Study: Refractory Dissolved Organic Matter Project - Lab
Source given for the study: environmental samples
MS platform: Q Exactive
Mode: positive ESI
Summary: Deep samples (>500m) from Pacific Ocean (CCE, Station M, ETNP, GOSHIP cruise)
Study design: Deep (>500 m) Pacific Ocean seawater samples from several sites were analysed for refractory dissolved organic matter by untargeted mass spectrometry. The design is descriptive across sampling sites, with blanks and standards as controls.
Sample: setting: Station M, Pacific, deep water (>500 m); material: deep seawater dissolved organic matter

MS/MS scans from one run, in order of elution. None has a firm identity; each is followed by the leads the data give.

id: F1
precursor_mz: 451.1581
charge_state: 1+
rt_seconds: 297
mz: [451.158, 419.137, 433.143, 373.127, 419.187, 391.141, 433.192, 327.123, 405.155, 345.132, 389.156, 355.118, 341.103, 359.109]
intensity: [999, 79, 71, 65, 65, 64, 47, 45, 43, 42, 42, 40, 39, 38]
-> Best ion formula, uncertain: C22H27O10+. A better scan would help confirm this.

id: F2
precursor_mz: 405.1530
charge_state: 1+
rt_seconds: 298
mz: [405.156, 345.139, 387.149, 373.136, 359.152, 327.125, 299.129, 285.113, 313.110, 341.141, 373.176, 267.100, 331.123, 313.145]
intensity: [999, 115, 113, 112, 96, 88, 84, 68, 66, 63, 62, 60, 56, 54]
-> No formula scored well. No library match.

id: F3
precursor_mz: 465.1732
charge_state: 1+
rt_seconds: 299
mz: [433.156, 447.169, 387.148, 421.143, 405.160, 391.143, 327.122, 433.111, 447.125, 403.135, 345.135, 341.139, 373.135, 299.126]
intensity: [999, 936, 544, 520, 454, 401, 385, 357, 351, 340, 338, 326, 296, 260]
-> Best ion formula, uncertain: C23H29O10+. A better scan would help confirm this.

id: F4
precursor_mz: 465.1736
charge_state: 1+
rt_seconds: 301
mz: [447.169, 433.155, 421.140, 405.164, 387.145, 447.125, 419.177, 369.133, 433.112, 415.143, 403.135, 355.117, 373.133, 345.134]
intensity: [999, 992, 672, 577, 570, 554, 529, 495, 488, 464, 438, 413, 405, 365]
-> Best ion formula, uncertain: C23H29O10+. A better scan would help confirm this.

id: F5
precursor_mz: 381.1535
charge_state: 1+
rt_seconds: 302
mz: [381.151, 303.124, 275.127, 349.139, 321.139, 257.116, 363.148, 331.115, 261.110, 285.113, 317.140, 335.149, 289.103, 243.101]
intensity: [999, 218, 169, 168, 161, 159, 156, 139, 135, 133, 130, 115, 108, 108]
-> Ion C19H25O8+, likely [M+H]+ of C19H24O8; structure open.

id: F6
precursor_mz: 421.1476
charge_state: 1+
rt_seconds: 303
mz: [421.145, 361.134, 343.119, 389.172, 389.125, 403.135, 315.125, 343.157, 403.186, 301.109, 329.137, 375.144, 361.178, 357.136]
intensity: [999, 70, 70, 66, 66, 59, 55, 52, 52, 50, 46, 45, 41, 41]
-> Composition C21H25O9+; not identified further. A better scan would help confirm this.

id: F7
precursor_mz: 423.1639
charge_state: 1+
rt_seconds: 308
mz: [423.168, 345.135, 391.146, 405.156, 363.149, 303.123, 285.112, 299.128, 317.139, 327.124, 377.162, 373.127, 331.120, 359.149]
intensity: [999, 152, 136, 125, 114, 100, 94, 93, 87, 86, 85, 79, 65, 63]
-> No formula scored well. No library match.

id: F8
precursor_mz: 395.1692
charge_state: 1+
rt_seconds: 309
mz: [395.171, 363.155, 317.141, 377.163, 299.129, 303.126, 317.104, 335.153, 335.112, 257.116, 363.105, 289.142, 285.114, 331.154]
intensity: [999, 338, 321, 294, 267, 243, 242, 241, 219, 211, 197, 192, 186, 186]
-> Composition C20H27O8+; not identified further. A better scan would help confirm this.

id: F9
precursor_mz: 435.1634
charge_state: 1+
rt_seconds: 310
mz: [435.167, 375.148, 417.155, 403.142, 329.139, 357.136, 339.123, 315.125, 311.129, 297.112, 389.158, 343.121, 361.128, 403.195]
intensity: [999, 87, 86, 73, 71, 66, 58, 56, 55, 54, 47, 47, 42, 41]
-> Precursor loses CH2O2 to 389.158. No formula scored well. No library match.

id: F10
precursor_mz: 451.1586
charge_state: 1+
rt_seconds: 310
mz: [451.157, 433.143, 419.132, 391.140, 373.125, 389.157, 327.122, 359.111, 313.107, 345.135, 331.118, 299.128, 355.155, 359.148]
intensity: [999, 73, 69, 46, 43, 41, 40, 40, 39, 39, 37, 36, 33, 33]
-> Best ion formula, uncertain: C22H27O10+. A better scan would help confirm this.

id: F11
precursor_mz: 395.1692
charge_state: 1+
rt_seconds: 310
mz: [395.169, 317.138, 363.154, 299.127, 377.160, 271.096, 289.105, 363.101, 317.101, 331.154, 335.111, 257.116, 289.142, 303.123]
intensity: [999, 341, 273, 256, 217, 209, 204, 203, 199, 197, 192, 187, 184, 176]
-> Ion C20H27O8+, likely [M+H]+ of C20H26O8; structure open.

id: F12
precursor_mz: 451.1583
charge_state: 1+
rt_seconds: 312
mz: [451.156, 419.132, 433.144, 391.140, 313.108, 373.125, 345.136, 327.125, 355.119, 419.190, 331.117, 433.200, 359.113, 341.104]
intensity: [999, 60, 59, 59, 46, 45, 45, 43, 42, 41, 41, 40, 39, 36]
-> Best ion formula, uncertain: C22H27O10+.

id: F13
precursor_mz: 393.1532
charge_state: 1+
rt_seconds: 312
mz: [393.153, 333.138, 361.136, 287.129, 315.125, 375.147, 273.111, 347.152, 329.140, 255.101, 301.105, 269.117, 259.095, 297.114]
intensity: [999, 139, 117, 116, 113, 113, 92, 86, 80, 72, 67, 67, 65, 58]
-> Composition C20H25O8+; not identified further. A better scan would help confirm this.

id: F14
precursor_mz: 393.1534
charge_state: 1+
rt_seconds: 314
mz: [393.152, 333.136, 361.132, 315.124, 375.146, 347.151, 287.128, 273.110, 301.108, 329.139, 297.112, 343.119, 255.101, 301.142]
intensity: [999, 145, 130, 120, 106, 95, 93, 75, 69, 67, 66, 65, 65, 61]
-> Ion C20H25O8+, likely [M+H]+ of C20H24O8; structure open.

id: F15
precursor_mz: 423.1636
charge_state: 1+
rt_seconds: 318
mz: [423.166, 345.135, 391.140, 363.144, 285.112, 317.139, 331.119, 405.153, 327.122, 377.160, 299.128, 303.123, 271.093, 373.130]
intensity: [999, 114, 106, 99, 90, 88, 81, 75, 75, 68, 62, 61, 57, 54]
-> Precursor loses H2O to 405.153. No formula scored well. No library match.

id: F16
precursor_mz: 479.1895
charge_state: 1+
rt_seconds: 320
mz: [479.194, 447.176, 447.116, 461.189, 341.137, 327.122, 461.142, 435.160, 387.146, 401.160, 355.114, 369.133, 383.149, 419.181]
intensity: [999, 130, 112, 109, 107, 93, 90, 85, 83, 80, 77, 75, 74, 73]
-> Best ion formula, uncertain: C24H31O10+.

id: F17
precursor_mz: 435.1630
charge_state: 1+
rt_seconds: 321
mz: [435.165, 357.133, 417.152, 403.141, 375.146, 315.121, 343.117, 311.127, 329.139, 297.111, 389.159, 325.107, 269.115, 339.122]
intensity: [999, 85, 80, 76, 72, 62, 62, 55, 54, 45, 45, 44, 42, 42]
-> Best ion formula, uncertain: C22H27O9+. A better scan would help confirm this.

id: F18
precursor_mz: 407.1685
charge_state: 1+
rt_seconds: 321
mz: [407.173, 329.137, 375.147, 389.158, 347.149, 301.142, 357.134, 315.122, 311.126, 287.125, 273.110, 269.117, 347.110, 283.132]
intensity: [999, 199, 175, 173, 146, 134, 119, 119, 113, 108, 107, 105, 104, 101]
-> Precursor loses H2O to 389.158. No formula scored well. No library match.

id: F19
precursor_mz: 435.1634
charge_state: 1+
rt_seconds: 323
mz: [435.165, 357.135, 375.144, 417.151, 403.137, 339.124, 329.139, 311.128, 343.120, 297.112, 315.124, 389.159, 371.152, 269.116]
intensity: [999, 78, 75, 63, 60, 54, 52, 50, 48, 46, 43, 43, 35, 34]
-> Best ion formula, uncertain: C22H27O9+.

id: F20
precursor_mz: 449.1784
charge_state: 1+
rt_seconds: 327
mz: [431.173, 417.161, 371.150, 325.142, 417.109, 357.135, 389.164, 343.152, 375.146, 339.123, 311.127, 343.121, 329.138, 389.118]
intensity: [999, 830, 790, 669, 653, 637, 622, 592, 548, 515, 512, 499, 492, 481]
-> Best ion formula, uncertain: C23H29O9+. A better scan would help confirm this.

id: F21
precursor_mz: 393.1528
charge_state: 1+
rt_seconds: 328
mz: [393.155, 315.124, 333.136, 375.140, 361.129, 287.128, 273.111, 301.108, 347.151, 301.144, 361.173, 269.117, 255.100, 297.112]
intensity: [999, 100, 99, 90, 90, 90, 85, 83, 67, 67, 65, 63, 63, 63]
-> Best ion formula, uncertain: C20H25O8+. A better scan would help confirm this.

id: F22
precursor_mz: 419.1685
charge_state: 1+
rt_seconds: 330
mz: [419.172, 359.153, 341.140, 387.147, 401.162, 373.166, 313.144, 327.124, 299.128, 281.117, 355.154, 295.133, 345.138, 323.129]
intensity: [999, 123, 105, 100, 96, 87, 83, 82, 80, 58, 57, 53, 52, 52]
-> No formula scored well. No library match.

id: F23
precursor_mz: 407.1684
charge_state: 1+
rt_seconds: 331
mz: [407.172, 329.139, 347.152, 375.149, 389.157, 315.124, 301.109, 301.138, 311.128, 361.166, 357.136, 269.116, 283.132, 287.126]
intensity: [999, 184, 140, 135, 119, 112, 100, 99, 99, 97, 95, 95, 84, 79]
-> Precursor loses H2O to 389.157. No formula scored well. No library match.

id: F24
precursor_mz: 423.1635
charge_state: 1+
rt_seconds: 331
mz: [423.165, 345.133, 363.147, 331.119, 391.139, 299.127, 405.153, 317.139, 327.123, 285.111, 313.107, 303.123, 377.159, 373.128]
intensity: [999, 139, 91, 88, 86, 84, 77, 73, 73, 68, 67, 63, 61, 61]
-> Ion C21H27O9+, likely [M+H]+ of C21H26O9; structure open.

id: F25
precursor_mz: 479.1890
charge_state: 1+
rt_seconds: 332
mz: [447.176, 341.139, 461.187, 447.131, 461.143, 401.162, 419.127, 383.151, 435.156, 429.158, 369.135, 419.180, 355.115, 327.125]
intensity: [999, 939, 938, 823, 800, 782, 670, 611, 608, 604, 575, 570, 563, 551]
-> Best ion formula, uncertain: C24H31O10+. A better scan would help confirm this.

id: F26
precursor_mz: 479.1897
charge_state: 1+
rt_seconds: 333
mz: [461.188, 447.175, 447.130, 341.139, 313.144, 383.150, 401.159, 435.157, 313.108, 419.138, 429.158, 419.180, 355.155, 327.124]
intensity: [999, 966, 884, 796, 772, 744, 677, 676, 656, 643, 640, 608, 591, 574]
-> Composition C24H31O10+; not identified further. A better scan would help confirm this.

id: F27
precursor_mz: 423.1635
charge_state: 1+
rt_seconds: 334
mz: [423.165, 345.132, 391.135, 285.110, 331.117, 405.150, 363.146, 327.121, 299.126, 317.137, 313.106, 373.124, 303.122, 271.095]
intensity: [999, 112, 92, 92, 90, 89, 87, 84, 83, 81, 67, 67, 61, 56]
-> Ion C21H27O9+, likely [M+H]+ of C21H26O9; structure open. Confidence 0.84.
Peak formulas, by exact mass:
  m/z 423.165 C21H27O9+ precursor
  m/z 345.132 C19H21O6+
  m/z 331.117 C18H19O6+
  m/z 327.121 C19H19O5+
  m/z 317.137 C18H21O5+
  m/z 313.106 C18H17O5+
  m/z 303.122 C17H19O5+
  m/z 299.126 C18H19O4+
  m/z 285.110 C17H17O4+
  m/z 271.095 C16H15O4+

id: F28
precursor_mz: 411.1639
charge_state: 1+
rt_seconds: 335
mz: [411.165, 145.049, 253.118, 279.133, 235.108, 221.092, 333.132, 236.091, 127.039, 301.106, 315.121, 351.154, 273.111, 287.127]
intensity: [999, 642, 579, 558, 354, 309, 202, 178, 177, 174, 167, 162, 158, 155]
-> Best ion formula, uncertain: C20H27O9+.

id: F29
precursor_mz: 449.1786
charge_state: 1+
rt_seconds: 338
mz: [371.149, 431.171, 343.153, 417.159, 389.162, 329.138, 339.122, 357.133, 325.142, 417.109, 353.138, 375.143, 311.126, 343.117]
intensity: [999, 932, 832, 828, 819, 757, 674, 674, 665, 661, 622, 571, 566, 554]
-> Composition C23H29O9+; not identified further. A better scan would help confirm this.
